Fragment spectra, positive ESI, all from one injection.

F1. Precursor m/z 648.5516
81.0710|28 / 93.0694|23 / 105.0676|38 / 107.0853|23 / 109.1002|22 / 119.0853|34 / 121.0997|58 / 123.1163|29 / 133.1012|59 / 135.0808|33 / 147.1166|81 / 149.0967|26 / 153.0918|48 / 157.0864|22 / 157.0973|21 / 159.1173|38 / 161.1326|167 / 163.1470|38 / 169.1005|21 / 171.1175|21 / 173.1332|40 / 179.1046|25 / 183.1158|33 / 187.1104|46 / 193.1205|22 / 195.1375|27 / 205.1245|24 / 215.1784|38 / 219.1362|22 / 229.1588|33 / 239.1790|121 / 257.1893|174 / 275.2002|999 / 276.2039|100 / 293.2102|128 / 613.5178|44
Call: Likely formula C40H70O5 ([M+NH4]+, ion C40H74NO5+). (p = 0.83). Eluted at 18.2 min.
Peaks: 187.1104: C13H15O+; 239.1790: C18H23+; 257.1893: C18H25O+; 275.2002: C18H27O2+; 293.2102: C18H29O3+; 613.5178: C40H69O4+ (loss of H2O + NH3)

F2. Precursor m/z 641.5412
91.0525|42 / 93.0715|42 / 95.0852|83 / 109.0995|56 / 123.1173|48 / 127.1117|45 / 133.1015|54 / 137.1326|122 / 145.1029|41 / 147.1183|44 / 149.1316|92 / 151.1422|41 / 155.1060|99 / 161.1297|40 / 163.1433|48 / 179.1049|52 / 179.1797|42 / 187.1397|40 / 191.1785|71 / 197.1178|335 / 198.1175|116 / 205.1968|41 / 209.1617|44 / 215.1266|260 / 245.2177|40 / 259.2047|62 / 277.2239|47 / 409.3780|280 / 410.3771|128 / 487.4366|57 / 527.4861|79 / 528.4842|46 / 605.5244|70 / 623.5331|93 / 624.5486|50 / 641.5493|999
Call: Losses from the precursor: H2O to 623.5331, 2 H2O to 605.5244. Formula candidates: C37H73N2O6+ 0.66. If right, neutral C37H72N2O6, [M+H]+. Under C37H73N2O6+: main product ions: 623.5331 C37H71N2O5+, 605.5244 C37H69N2O4+, 487.4366 C29H59O5+, 409.3780 C25H49N2O2+, 259.2047 C18H27O+, 215.1266 C11H19O4+, 197.1178 C11H17O3+, 191.1785 C14H23+, 179.1797 C13H23+, 163.1433 C7H19N2O2+, 155.1060 C9H15O2+, 149.1316 C11H17+, 137.1326 C10H17+, 127.1117 C8H15O+, 123.1173 C9H15+, 95.0852 C7H11+. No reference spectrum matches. Eluted at 18.2 min.

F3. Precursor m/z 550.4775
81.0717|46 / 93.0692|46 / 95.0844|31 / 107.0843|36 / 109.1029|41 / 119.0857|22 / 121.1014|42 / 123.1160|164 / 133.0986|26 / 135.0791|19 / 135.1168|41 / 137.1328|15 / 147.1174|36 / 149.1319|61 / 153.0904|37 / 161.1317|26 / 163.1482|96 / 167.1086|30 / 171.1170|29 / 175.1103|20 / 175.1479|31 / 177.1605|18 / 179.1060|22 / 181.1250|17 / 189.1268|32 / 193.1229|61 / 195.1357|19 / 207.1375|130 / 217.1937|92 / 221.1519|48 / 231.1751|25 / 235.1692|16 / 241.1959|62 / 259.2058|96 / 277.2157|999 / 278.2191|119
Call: Tentatively 8-hexadecanoyloxyoctadeca-9,12,15-trienoic acid, CCC=CCC=CCC=CC(CCCCCCC(=O)O)OC(=O)CCCCCCCCCCCCCCC or a related isomer (C34H60O4, [M+NH4]+). (p = 0.51). Eluted at 18.2 min.
Ranked candidates for C34H60O4 [M+NH4]+: 8-hexadecanoyloxyoctadeca-9,12,15-trienoic acid, CCC=CCC=CCC=CC(CCCCCCC(=O)O)OC(=O)CCCCCCCCCCCCCCC: 20%; Mayolene-16, CCC=CCC=CC(C=CCCCCCCCC(=O)O)OC(=O)CCCCCCCCCCCCCCC: 4%; none of these: 76%
Peaks: 93.0692: C7H9+; 123.1160: C9H15+; 149.1319: C11H17+; 163.1482: C12H19+; 193.1229: C12H17O2+; 207.1375: C13H19O2+; 217.1937: C16H25+; 221.1519: C14H21O2+; 259.2058: C18H27O+; 277.2157: C18H29O2+

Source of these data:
Source given for the study: eudicotyledons
Mass spectrometer: Maxis II q-TOF
Preparation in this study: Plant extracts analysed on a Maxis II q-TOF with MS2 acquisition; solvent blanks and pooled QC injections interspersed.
Dataset: Various plant parts
